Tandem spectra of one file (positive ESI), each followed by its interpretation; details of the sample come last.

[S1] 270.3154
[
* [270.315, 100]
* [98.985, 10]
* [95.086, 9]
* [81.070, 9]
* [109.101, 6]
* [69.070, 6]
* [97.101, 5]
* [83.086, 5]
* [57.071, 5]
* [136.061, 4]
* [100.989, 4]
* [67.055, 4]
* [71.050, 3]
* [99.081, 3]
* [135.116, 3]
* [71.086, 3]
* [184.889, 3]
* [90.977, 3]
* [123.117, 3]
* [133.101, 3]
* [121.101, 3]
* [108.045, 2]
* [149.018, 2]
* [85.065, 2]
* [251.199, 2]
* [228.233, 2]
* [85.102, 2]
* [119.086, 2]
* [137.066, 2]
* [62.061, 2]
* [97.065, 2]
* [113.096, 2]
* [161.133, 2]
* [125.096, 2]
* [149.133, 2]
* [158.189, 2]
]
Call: By mass alone: 85.102 C6H13+, 69.070 C5H9+, 67.055 C5H7+. No confident formula. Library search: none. It comes off at 14.0 min.

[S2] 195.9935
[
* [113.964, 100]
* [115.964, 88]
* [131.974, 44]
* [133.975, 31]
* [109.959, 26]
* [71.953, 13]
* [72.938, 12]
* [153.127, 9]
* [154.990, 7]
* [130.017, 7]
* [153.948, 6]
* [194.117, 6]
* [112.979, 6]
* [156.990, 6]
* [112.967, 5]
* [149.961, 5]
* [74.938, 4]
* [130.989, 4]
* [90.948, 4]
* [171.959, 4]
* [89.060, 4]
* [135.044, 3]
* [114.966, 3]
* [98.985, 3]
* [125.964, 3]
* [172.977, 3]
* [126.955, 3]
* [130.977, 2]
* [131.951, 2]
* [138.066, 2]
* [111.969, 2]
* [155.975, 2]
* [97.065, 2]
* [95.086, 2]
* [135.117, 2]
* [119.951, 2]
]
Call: Likely inorganic or metal-containing ion. It comes off at 14.1 min.

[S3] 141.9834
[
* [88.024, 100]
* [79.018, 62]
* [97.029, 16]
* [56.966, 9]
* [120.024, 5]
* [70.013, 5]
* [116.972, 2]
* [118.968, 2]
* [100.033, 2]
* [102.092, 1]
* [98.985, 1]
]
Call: By mass alone: 79.018 C5H3O+. No confident formula. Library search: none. It comes off at 14.1 min.

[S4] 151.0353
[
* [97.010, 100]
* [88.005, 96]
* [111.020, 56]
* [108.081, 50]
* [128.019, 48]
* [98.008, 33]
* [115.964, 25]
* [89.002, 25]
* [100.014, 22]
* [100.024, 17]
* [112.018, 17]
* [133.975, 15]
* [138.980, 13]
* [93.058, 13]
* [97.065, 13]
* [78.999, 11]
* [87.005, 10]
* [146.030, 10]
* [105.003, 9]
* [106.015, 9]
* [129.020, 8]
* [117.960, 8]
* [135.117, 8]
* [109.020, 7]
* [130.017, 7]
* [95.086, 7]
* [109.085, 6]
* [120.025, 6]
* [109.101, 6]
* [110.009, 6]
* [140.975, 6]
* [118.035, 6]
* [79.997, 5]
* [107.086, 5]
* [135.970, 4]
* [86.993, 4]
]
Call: No confident formula. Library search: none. It comes off at 14.1 min.

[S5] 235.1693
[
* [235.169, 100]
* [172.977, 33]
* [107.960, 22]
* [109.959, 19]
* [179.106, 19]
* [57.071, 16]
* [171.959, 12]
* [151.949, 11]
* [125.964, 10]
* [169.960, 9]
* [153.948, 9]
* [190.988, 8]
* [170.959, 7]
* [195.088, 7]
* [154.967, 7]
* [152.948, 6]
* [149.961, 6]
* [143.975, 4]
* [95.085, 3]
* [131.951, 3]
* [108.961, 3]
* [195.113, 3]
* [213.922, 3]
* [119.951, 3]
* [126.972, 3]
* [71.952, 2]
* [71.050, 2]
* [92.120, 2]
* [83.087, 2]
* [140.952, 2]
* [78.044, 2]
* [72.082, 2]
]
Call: Ion formula probably C15H23O2+. This spectrum alone may not be enough to confirm it. It comes off at 14.1 min.

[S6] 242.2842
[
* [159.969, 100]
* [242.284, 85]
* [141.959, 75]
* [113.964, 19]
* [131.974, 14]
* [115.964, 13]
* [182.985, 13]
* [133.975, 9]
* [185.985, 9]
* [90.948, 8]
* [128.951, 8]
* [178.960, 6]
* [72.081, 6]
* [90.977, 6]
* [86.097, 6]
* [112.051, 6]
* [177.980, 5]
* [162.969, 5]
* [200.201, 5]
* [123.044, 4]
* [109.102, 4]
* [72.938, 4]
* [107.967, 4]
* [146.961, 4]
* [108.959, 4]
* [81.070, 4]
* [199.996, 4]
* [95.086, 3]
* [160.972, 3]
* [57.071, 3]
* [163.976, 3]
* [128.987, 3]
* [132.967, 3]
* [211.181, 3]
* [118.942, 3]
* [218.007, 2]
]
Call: Likely inorganic or metal-containing ion. It comes off at 14.1 min.

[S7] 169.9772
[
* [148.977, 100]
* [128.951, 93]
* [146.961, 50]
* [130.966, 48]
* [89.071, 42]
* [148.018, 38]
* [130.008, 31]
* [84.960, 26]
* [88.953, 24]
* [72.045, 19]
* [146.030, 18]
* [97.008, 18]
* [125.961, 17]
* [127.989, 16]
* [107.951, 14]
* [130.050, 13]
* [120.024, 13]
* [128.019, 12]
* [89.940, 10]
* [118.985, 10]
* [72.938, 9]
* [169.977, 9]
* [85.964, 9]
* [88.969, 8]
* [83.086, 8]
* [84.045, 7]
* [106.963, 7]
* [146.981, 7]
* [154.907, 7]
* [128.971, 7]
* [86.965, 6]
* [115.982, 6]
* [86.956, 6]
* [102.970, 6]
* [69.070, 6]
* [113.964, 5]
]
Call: No confident formula. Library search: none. It comes off at 14.1 min.

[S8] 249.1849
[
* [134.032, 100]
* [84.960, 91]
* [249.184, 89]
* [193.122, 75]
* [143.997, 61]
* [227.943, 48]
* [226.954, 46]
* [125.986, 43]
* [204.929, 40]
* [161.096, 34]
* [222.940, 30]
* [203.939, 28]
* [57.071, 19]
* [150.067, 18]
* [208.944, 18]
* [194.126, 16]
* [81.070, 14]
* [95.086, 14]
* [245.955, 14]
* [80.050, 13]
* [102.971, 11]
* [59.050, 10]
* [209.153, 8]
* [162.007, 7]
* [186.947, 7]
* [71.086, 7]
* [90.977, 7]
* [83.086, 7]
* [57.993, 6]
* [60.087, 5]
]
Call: Losses from the precursor: C4H8 to 193.122. By mass alone: 95.086 C7H11+, 83.086 C6H11+, 81.070 C6H9+. No confident formula. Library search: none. It comes off at 14.1 min.

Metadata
Sample origin: Streptomyces nojiriensis
MS platform: Q Exactive HF
Study design: Test upload of LC-MS data from Streptomyces nojiriensis, strain JCM3382, with three runs that appear to be replicates.
Run details: strain: JCM3382
Data set: Test upload 20210730 test Data set
Keywords: none
